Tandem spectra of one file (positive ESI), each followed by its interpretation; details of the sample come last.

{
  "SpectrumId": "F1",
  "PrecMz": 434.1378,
  "data": [[84.044, 7, "C4H6NO+"], [89.060, 10, "C4H9O2+"], [102.055, 11, "C4H8NO2+"], [106.065, 100, "C7H8N+"], [114.000, 9, "C4H4NOS+"], [114.037, 10, "C5H8NS+"], [124.039, 12, "C6H6NO2+"], [133.084, 6], [135.080, 7, "C9H11O+"], [142.051, 12, "C6H8NO3+"], [144.081, 31, "C10H10N+"], [145.065, 6, "C10H9O+"], [146.059, 8, "C9H8NO+"], [160.044, 66, "C6H10NO2S+"], [164.053, 12, "C9H10NS+"], [165.063, 10], [172.076, 34, "C11H10NO+"], [174.055, 19, "C10H8NO2+"], [181.049, 10, "C9H9O4+"], [190.086, 33, "C11H12NO2+"], [192.049, 41], [193.059, 11], [211.071, 10, "C9H11N2O4+"], [223.130, 13], [233.080, 43], [301.088, 12], [305.097, 7, "C15H17N2O3S+"], [434.140, 17, "precursor"]]
}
Ion formula probably C20H24N3O6S+. Eluted at 3.8 min.
Structure candidates for C20H23N3O6S [M+H]+, most likely first: CC1(C)SC2C(NC(=O)C(N)c3ccccc3)C(=O)N2C1C(=O)OC1CCC(=O)O1 (0.23); CC1(C)SC2C(NC(=O)Cc3ccccc3N)C(=O)N2C1C(=O)OC1CCC(=O)O1 (0.08); CCC(OC(C)=O)C1=C(C(=O)O)N2C(=O)C(NC(=O)C(N)c3ccccc3)C2SC1 (0.04); none of these (0.65)

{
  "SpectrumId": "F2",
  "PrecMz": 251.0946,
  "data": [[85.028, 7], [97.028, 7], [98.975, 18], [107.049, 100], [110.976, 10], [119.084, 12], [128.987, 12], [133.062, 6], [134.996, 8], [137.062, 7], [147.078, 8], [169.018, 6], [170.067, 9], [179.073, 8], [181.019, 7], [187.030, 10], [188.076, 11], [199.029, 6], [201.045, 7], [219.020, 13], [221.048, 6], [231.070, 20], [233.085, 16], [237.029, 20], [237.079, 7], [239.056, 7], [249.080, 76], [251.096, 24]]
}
Formula candidates: C12H16N2O2P+ 0.62. The first would be C12H15N2O2P as [M+H]+. Under C12H16N2O2P+: peaks explained: 237.079 C11H14N2O2P+, 221.048 C10H10N2O2P+, 169.018 C6H6N2O2P+. Precursor loses H2O to 233.085. Eluted at 4.1 min.

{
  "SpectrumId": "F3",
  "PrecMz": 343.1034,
  "data": [[81.068, 4], [95.086, 3], [99.045, 3], [105.033, 44, "C7H5O+"], [106.037, 4], [107.048, 4], [119.085, 4], [121.101, 3], [123.081, 4, "C8H11O+"], [127.111, 4, "C8H15O+"], [137.098, 3], [140.047, 7], [153.059, 6], [155.069, 5, "C8H11O3+"], [163.076, 49, "C10H11O2+"], [163.114, 4], [164.079, 4], [171.068, 3], [181.050, 100, "C9H9O4+"], [182.053, 8], [191.108, 3], [205.124, 6], [215.022, 4], [223.133, 4], [231.071, 3], [249.082, 5], [267.092, 12], [291.197, 3]]
}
[M+H-H2O]+ of C15H20O10; a weak lead is COc1cc(C(=O)OCC2OC(O)C(O)C(O)C2O)cc(OC)c1O or something close to it. Eluted at 4.6 min.
Structure candidates for C15H20O10 [M+H-H2O]+, most likely first: COc1cc(C(=O)OCC2OC(O)C(O)C(O)C2O)cc(OC)c1O (0.30); Benzoic acid + 1O, 2MeO, O-Hex, COc1cc(C(=O)OC2OC(CO)C(O)C(O)C2O)cc(OC)c1O (0.08); COc1cc(C(=O)OC2C(O)OC(CO)C(O)C2O)cc(OC)c1O (0.05); COc1cc(C(=O)OC2C(O)C(O)OC(CO)C2O)cc(OC)c1O (in silico) (0.04); none of these (0.53)

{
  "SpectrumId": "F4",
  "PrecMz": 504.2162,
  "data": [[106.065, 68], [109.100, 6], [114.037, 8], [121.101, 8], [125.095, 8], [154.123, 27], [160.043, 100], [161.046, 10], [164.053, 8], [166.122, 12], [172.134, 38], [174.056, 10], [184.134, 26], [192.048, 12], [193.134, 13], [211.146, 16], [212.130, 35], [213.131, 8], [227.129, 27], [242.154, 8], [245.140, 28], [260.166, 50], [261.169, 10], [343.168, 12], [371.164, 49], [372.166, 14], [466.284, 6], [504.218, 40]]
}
Formula candidates: C26H35NO7P+ 0.09. Eluted at 4.9 min.

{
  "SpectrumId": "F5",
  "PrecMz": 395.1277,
  "data": [[87.026, 4], [95.025, 3], [95.049, 5, "C6H7O+"], [95.087, 4, "C7H11+"], [105.033, 100, "C7H5O+"], [106.037, 6], [109.102, 3], [114.037, 22, "C5H8NS+"], [116.033, 3], [116.071, 3], [119.085, 3], [121.100, 4], [125.096, 3], [131.086, 3], [133.102, 3], [149.097, 3], [151.114, 3], [160.043, 98, "C6H10NO2S+"], [161.046, 4], [162.040, 4], [179.109, 3], [181.042, 4], [206.028, 8, "C10H8NO2S+"], [227.053, 3], [234.024, 7, "C11H8NO3S+"], [303.082, 11, "C15H15N2O3S+ (C3H8O3 lost)"], [349.087, 4], [393.227, 5]]
}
Ion formula probably C18H23N2O6S+. Eluted at 5.0 min.

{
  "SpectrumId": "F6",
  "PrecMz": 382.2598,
  "data": [[93.069, 3], [97.100, 3], [105.034, 5, "C7H5O+"], [107.052, 3], [107.086, 6, "C8H11+"], [119.086, 5, "C9H11+"], [125.095, 6, "C8H13O+"], [131.085, 7, "C10H11+"], [133.063, 4], [135.081, 7, "C9H11O+"], [137.095, 4], [145.100, 4], [147.116, 7, "C11H15+"], [149.060, 23, "C9H9O2+"], [164.108, 30, "C10H14NO+"], [165.094, 5], [179.109, 7], [192.139, 8, "C12H18NO+"], [193.123, 100, "C12H17O2+"], [194.127, 21], [207.141, 3], [244.215, 3], [262.214, 8], [290.213, 13, "C18H28NO2+ (C3H8O3 lost)"], [291.217, 3], [293.213, 3]]
}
Ion formula probably C21H36NO5+. Eluted at 6.0 min.

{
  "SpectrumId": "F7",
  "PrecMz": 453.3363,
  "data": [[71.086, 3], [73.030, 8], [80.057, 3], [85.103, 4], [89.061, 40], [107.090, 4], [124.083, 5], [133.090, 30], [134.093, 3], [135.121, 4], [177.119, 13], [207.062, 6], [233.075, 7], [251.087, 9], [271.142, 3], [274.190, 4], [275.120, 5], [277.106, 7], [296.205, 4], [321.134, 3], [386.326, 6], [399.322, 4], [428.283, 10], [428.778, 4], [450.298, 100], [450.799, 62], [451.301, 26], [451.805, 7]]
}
Small ions: 89.061 C4H9O2+, 73.030 C3H5O2+. Often a marker: 89.061 (polyethylene glycol unit); isomers are possible. Eluted at 7.4 min.

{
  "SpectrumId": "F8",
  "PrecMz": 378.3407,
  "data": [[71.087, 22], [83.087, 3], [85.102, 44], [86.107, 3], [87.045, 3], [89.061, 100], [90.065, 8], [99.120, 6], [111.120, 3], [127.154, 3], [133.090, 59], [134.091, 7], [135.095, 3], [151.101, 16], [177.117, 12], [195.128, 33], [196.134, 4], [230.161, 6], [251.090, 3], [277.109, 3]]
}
Small ions: 89.061 C4H9O2+, 85.102 C6H13+, 71.087 C5H11+. Often a marker: 89.061 (polyethylene glycol unit); isomers are possible. Eluted at 7.4 min.

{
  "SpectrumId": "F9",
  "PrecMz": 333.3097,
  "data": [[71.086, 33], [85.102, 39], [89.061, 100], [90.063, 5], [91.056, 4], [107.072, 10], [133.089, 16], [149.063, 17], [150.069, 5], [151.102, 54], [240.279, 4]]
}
Small ions: 89.061 C4H9O2+, 85.102 C6H13+, 71.086 C5H11+. Often a marker: 89.061 (polyethylene glycol unit); isomers are possible. Eluted at 7.5 min.

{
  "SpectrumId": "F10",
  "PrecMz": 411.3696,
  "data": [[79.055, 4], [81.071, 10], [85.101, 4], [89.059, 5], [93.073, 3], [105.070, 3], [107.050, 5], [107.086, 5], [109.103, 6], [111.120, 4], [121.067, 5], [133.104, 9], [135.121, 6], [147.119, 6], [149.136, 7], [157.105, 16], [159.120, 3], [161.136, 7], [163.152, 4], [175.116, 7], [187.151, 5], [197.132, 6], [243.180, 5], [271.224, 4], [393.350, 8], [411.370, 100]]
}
Small ions: 107.086 C8H11+, 89.059 C4H9O2+, 85.101 C6H13+, 81.071 C6H9+, 79.055 C6H7+. Often a marker: 89.059 (polyethylene glycol unit); isomers are possible. Eluted at 8.0 min.

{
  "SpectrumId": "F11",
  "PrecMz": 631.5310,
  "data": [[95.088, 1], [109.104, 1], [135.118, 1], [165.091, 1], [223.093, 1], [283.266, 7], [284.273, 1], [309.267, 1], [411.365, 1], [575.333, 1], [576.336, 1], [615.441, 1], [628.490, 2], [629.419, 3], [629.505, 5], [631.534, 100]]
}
Ion formula probably C38H72NaO5+. This ion alone may not settle the call. Eluted at 9.5 min.

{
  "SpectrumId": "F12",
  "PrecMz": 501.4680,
  "data": [[69.070, 4], [83.085, 8, "C6H11+"], [85.100, 6, "C6H13+"], [97.101, 12, "C7H13+"], [111.118, 9, "C8H15+"], [123.116, 5, "C9H15+"], [137.099, 5], [137.135, 3], [147.113, 3], [164.085, 3], [165.093, 100, "C10H13O2+"], [166.097, 9], [205.122, 3], [223.170, 4], [227.204, 9], [430.386, 22], [431.390, 22, "C29H51O2+ (C5H10 lost)"], [432.393, 4], [498.434, 3], [499.389, 16], [501.475, 11]]
}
[M+H]+ of C34H60O2; a weak lead is Cc1c(C)c2c(c(C)c1O)CCC(C)(CCCC(C)CCCC(C)CCCC(C)CCCC(C)C)O2 or something close to it. Likely class: Prenol lipids. Eluted at 10.7 min.
Structure candidates for C34H60O2 [M+H]+, most likely first: Cc1c(C)c2c(c(C)c1O)CCC(C)(CCCC(C)CCCC(C)CCCC(C)CCCC(C)C)O2 (0.28); Cc1c(C)c2c(c(C)c1OCCC(C)C)CCC(C)(CCCC(C)CCCC(C)CCCC(C)C)O2 (0.06); none of these (0.66)

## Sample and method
Sample origin: Homo sapiens
MS platform: maXis
Preparation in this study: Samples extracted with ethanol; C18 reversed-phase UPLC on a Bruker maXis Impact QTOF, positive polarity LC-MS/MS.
Clinical group: healthy late preterm infant
Method: C18 RP-UPLC maXis Impact positive mode
Material: feces
